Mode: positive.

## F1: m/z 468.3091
abundant, above 40% of base peak: [110.0760 / 156.0807 [C11H10N+] / 468.3080 [precursor]]
less abundant, 10-40%: [180.1047 [C10H14NO2+] / 422.3015 [C23H40N3O4+ loss of CH2O2]]
low abundance, below 10%: [86.1012 / 111.0794 / 157.0831 / 217.1379 [C13H17N2O+] / 277.2187 [C18H29O2+ loss of C6H13N3O4] / 423.3049]
Call: Likely formula C24H41N3O6 ([M+H]+, ion C24H42N3O6+). This scan alone may not settle the call. (p = 0.74). Retention 260 s.

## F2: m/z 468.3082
abundant, above 40% of base peak: [110.0757 / 156.0809 [C11H10N+] / 468.3080 [precursor]]
less abundant, 10-40%: [180.1046 [C10H14NO2+] / 422.3027 [C23H40N3O4+ loss of CH2O2]]
low abundance, below 10%: [86.1013 / 111.0794 / 120.0854 / 131.0765 / 157.0838 / 157.1381 / 205.1004 [C11H13N2O2+] / 244.1638 / 347.1596 / 420.2861 [C23H38N3O4+ loss of CH4O2] / 423.3010 / 466.2922]
Call: Likely formula C24H41N3O6 ([M+H]+, ion C24H42N3O6+). This scan alone may not settle the call. (p = 0.74). Retention 261 s.

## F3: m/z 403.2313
abundant, above 40% of base peak: [331.2106 [C15H32NaO6+ loss of C3H4O2] / 403.2316 [precursor]]
less abundant, 10-40%: [332.2134]
Call: Likely formula C18H36O8 ([M+Na]+, ion C18H36NaO8+). (p = 0.85). Retention 265 s.
Ranked candidates for C18H36O8 [M+Na]+: CC(O)COC(C)COC(C)COC(C)COC(C)COCCC(=O)O (30%); CCC(C)COCCOCCOCCOCCOCCOCCC(=O)O (12%); CC(O)COC(C)COC(C)COC(C)COC(C)COC(C)C(=O)O (in silico) (3%); something else (55%)

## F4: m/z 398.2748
abundant, above 40% of base peak: [131.0744 / 331.2124 [C17H31O6+ loss of CH9NO2]]
less abundant, 10-40%: [103.0819 / 396.2731]
low abundance, below 10%: [79.0585 / 105.0743 / 107.0527 / 110.0768 / 117.0947 / 120.0854 / 121.1059 / 132.0800 / 145.0673 [C10H9O+] / 149.0627 [C9H9O2+] / 171.1171 [C13H15+] / 175.1380 / 185.1073 / 224.0666 / 263.0865 / 271.1653 / 309.0895 / 331.1569 / 346.0890 / 379.2427 / 381.2478 / 381.3127 / 395.2427]
Call: Best ion formula, uncertain: C18H40NO8+. Another ion of the same compound would help confirm this. (p = 0.83). Retention 266 s.

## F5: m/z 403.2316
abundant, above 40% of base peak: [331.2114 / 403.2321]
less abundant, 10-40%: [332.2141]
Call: Likely formula C18H36O8 ([M+Na]+, ion C18H36NaO8+). (p = 0.85). Retention 267 s.
Ranked candidates for C18H36O8 [M+Na]+: CC(O)COC(C)COC(C)COC(C)COC(C)COCCC(=O)O (30%); CCC(C)COCCOCCOCCOCCOCCOCCC(=O)O (12%); CC(O)COC(C)COC(C)COC(C)COC(C)COC(C)C(=O)O (in silico) (3%); something else (55%)

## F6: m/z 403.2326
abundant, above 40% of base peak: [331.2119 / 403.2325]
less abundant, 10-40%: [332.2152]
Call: Likely formula C18H36O8 ([M+Na]+, ion C18H36NaO8+). (p = 0.85). Retention 269 s.
Ranked candidates for C18H36O8 [M+Na]+: CC(O)COC(C)COC(C)COC(C)COC(C)COCCC(=O)O (30%); CCC(C)COCCOCCOCCOCCOCCOCCC(=O)O (12%); CC(O)COC(C)COC(C)COC(C)COC(C)COC(C)C(=O)O (in silico) (3%); something else (55%)

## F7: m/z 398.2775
abundant, above 40% of base peak: [131.0746 / 331.2120 [C17H31O6+ loss of CH9NO2]]
less abundant, 10-40%: [103.0799]
low abundance, below 10%: [132.0787 / 381.3148 / 396.2712]
Call: Best ion formula, uncertain: C18H40NO8+. Another ion of the same compound would help confirm this. (p = 0.83). Retention 269 s.

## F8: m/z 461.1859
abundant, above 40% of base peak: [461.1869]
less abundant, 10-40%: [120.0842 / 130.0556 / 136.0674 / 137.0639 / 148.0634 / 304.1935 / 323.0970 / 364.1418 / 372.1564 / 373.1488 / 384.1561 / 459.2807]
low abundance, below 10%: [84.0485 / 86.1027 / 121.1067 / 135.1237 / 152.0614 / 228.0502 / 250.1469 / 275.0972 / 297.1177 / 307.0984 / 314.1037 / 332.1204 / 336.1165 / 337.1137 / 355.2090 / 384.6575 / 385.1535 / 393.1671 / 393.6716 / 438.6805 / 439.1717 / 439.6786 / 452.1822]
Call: Formula candidates: C22H29N4O5S+, score 0.09. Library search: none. Retention 271 s.

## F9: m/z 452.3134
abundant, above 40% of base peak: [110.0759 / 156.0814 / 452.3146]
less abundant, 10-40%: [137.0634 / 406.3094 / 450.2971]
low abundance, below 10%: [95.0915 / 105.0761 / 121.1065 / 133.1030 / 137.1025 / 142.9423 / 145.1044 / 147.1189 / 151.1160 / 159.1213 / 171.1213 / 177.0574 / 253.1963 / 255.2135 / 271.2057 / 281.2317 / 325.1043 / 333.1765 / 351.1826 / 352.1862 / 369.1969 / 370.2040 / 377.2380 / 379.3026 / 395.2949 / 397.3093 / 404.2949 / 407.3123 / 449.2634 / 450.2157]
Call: Best ion formula, uncertain: C24H42N3O5+. Retention 274 s.

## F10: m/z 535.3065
abundant, above 40% of base peak: [410.2928 [C23H40NO5+ loss of C2H7NO3S] / 535.3062 [precursor]]
less abundant, 10-40%: [126.0264 / 249.1882 / 409.3087 [C23H41N2O4+ loss of C2H6O4S] / 411.2948 / 462.2690]
low abundance, below 10%: [85.0335 / 121.1051 / 133.1059 [C7H17S+] / 135.1206 / 137.1002 / 144.1061 / 147.1198 [C11H15+] / 148.0079 [C4H6NO3S+] / 151.1155 / 162.1151 [C7H16NO3+] / 203.1835 / 213.1665 [C16H21+] / 231.1770 [C16H23O+] / 250.1899 / 333.2101 [C17H33O4S+] / 337.2545 / 351.2191 / 356.1892 / 374.2014 [C18H32NO5S+ loss of C7H15NO3] / 412.3014 / 463.2767 [C23H43O7S+ loss of C2H4N2O] / 480.2777 / 484.2491 / 502.2589 / 520.2679 / 533.2913 / 533.3452]
Call: Best ion formula, uncertain: C25H47N2O8S+. (p = 0.64). Retention 279 s.
Ranked candidates for C25H46N2O8S [M+H]+: C[N+](C)(C)CC(CC(=O)[O-])OC(=O)CCCCCCCC=CCCCCCC(=O)NCCS(=O)(=O)O (in silico) (22%); something else (78%)

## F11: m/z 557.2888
abundant, above 40% of base peak: [148.0078 [C4H6NO3S+] / 554.2471 / 555.2490 / 557.2887 [precursor]]
less abundant, 10-40%: [192.1046 [C11H14NO2+] / 288.1952 [C16H27NNaO2+] / 373.2000 / 396.1835 [C18H31NNaO5S+ loss of C7H15NO3] / 428.2084 / 498.2144 [C22H37NNaO8S+ loss of C3H9N] / 536.2343]
low abundance, below 10%: [126.0274 / 144.1059 / 305.1866 / 333.1819 / 372.2149 / 432.2766 / 499.2185]
Call: Likely formula C25H46N2O8S ([M+Na]+, ion C25H46N2NaO8S+). Another ion of the same compound would help confirm this. (p = 0.74). Retention 279 s.

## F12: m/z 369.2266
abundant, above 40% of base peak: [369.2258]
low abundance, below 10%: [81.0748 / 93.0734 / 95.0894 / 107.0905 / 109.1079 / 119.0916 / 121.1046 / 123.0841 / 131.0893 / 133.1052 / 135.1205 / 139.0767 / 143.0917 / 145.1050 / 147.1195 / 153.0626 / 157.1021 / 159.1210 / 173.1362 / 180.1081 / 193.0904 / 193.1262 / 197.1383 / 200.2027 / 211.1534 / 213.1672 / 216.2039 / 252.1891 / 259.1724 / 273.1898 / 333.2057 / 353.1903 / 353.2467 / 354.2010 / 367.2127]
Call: Ion formula C18H34NaO6+; adduct and structure open. Another ion of the same compound would help confirm this. Retention 287 s.

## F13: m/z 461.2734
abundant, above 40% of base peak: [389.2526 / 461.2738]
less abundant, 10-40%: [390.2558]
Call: Likely formula C21H42O9 ([M+Na]+, ion C21H42NaO9+). (p = 0.78). Retention 290 s.
Ranked candidates for C21H42O9 [M+Na]+: CC(O)COC(C)COC(C)COC(C)COC(C)COC(C)COCCC(=O)O (24%); CC(O)COC(C)COC(C)COC(C)COC(C)COC(C)COC(C)C(=O)O (in silico) (11%); something else (65%)

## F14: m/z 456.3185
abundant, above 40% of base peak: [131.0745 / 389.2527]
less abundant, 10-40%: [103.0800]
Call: Best ion formula, uncertain: C21H46NO9+. This scan alone may not settle the call. Retention 290 s.

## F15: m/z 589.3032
abundant, above 40% of base peak: [464.2198 [C26H30N3O5+ loss of C7H11NO] / 465.2263 [C30H29N2O3+ loss of C3H12N2O3] / 466.2333 [C26H32N3O5+ loss of C7H9NO]]
less abundant, 10-40%: [299.1415 [C17H19N2O3+] / 348.2092 [C22H26N3O+] / 392.1990 [C23H26N3O3+ loss of C10H15NO3] / 406.2134 / 421.2385 / 467.2369 / 589.3030 [precursor]]
low abundance, below 10%: [301.1567 / 333.1857 / 343.1672 / 346.1939 [C22H24N3O+] / 349.2117 / 405.2062 / 407.2180 / 422.2403 / 447.2164 [C28H31O5+ loss of C5H10N4O]]
Call: Likely formula C33H40N4O6 ([M+H]+, ion C33H41N4O6+). Likely class: Tetrapyrroles and derivatives. (p = 0.87). Retention 293 s.
Ranked candidates for C33H40N4O6 [M+H]+: CC=C1C(=CC2=NC(=Cc3[nH]c(CC4NC(=O)C(CC)=C4C)c(C)c3CCC(=O)O)C(CCC(=O)O)=C2C)NC(=O)C1C (in silico) (13%); something else (87%)

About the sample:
Organism: Mus musculus
Instrument: impact
Treatment: uninfected control
Health: healthy
Extract: 50% methanol
Material: feces
Latitude and longitude as deposited: 32.84 N, 117.26 W
Method: LC-MS C18 positive ESI, maXis Impact
Time: day 49 post-infection
Infection phase: post
